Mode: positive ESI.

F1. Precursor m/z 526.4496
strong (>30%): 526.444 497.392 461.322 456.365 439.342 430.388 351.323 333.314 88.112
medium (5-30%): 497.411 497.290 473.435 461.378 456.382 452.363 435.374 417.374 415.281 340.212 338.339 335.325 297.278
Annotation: By mass alone: 88.112 C5H14N+. Ranked ion formulas (unconfirmed): C31H60NO5+ 0.29. Observed at 4.0 min.

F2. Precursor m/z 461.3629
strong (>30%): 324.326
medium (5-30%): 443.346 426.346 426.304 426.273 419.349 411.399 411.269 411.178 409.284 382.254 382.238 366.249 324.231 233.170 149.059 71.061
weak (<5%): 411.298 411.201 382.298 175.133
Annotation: Best ion formula, uncertain: C29H49O4+. Observed at 4.4 min.

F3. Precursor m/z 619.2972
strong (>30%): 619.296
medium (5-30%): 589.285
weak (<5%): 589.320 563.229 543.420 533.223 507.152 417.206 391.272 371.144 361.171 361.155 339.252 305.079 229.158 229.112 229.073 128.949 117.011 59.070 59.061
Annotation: Neutral losses: CH2O to 589.285. By mass alone: 59.061 C2H7N2+. Observed at 4.3 min.

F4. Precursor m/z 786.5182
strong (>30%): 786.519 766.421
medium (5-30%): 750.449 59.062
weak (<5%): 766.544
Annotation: Best ion formula, uncertain: C46H68N5O6+. This ion alone may not settle the call. Much of the strong signal is not assigned to this ion. Observed at 4.3 min.

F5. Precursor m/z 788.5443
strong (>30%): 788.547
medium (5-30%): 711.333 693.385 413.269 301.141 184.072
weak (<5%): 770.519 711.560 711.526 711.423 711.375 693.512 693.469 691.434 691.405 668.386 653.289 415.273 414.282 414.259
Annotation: Tentatively the lipid PS 36:2 (C42H78NO10P, [M+H]+). Confidence 0.56. Observed at 3.8 min.
Peak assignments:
  m/z 788.547 C42H79NO10P+ (precursor)
  m/z 693.469 C36H70O10P+ loss of C6H9N
  m/z 414.282 C22H40NO6+
  m/z 414.259 C18H41NO7P+
  m/z 184.072 C5H15NO4P+

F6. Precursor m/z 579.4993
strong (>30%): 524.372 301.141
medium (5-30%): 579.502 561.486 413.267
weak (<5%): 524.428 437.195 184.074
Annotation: Best ion formula, uncertain: C36H67O5+. This spectrum alone may not be enough to confirm it. Observed at 3.6 min.

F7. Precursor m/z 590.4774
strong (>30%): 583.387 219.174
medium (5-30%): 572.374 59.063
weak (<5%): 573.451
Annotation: Best ion formula, uncertain: C36H64NO5+. Confidence 0.65. Observed at 2.5 min.
Peak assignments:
  m/z 573.451 C36H61O5+ loss of NH3
  m/z 219.174 C15H23O+
Ranked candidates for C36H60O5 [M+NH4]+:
  0.10 CCCOC(=O)CC1(C)C(C(C)(C)C(=O)OCCC)CCC2(C)C1CCC1C3C4OCC3(CCC4(C)C)CCC12C
  0.90 other

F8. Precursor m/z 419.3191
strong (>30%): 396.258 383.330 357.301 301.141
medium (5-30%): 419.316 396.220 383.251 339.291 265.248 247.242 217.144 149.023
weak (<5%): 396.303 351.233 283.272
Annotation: Best ion formula, uncertain: C26H43O4+. This spectrum alone may not be enough to confirm it. Much of the strong signal is not assigned to this ion. Observed at 2.9 min.

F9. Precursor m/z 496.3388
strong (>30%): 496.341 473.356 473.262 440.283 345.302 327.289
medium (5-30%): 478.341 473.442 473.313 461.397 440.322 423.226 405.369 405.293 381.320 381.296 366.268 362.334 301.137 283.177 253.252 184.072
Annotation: Best ion formula, uncertain: C24H51NO7P+. This spectrum alone may not be enough to confirm it. Observed at 3.1 min.

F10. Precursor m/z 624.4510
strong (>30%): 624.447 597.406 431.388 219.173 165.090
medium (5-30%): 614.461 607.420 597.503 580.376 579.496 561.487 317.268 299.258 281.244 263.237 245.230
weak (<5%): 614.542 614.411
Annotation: Ion C35H62NO8+, likely [M+NH4]+ of C35H58O8; structure open. A better scan would help confirm this. Confidence 0.78. Observed at 3.2 min.
Peak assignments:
  m/z 624.447 C35H62NO8+ (precursor)
  m/z 607.420 C35H59O8+ loss of NH3
  m/z 431.388 C29H51O2+
  m/z 317.268 C18H37O4+
  m/z 299.258 C18H35O3+
  m/z 263.237 C18H31O+
  m/z 219.173 C15H23O+
Ranked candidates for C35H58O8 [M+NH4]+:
  0.16 Cc1c(C)c2c(c(C)c1OC1OC(C(=O)O)C(O)C(O)C1O)CCC(C)(CCCC(C)CCCC(C)CCCC(C)C)O2 (in silico)
  0.84 other

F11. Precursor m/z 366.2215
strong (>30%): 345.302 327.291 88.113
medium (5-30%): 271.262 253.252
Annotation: Best ion formula, uncertain: C19H32N3O2S+. Much of the strong signal is not assigned to this ion. Observed at 3.1 min.

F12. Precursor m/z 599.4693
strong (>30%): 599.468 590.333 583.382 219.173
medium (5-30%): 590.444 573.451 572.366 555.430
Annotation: Best ion formula, uncertain: C38H63O5+. Much of the strong signal is not assigned to this ion. Observed at 2.5 min.

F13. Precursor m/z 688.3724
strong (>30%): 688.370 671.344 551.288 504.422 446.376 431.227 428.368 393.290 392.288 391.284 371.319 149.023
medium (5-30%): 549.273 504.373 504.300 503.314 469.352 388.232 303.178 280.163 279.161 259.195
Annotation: Neutral losses: NH3 to 671.344. Ranked ion formulas (unconfirmed): C32H59NNaO11S+ 0.12. Observed at 3.7 min.

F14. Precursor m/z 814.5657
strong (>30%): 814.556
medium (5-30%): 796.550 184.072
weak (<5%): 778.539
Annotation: Best ion formula, uncertain: C44H81NO10P+. Class: Glycerophospholipids. Confidence 0.83. Observed at 3.8 min.
Peak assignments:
  m/z 814.556 C44H81NO10P+ (precursor)
  m/z 796.550 C44H79NO9P+ loss of H2O
  m/z 778.539 C44H77NO8P+ loss of 2 H2O
  m/z 184.072 C5H15NO4P+

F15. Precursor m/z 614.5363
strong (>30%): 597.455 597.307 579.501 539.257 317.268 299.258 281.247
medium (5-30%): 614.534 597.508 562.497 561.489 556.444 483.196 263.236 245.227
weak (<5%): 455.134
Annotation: Composition C36H72NO6+; not identified further. Confidence 0.95. Observed at 2.9 min.
Peak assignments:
  m/z 614.534 C36H72NO6+ (precursor)
  m/z 597.508 C36H69O6+ loss of NH3
  m/z 579.501 C36H67O5+ loss of H2O + NH3
  m/z 561.489 C36H65O4+ loss of 2 H2O + NH3
  m/z 317.268 C18H37O4+
  m/z 299.258 C18H35O3+
  m/z 281.247 C18H33O2+
  m/z 263.236 C18H31O+
  m/z 245.227 C18H29+

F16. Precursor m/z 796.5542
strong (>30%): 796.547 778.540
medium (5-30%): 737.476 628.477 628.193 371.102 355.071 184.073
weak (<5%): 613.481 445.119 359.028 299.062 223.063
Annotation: Neutral losses: H2O to 778.540, C3H9N to 737.476. Observed at 4.0 min.

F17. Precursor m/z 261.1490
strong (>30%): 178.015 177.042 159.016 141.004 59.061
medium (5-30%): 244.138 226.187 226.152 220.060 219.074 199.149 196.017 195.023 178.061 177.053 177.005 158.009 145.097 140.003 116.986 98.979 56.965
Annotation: By mass alone: 59.061 C2H7N2+. Observed at 3.8 min.

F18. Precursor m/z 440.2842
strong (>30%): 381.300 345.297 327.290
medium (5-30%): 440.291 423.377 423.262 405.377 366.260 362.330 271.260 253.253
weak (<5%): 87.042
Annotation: Ranked ion formulas (unconfirmed): C24H42NO4S+ 0.29. Observed at 3.1 min.

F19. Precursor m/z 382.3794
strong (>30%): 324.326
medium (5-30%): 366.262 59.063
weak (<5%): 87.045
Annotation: Ranked ion formulas (unconfirmed): C23H48N3O+ 0.25. Observed at 4.4 min.

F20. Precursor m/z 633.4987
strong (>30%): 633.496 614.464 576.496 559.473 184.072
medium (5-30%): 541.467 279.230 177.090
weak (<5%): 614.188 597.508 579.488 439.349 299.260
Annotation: Best ion formula, uncertain: C34H70N2O6P+. Observed at 3.9 min.

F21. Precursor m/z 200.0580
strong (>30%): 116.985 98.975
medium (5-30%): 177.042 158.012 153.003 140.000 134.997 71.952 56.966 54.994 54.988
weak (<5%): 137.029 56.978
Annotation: Probably not a sample metabolite as such: calcium adduct ion, CaC7H14NO3+. Confidence 0.80. Observed at 2.9 min.

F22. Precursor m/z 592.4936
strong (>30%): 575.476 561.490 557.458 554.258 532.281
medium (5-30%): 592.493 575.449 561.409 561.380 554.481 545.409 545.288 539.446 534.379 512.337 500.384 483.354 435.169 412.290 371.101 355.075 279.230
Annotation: Best ion formula, uncertain: C36H66NO5+. Observed at 3.1 min.

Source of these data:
Run type: pooled QC
Method: QTOF positive mode
Study: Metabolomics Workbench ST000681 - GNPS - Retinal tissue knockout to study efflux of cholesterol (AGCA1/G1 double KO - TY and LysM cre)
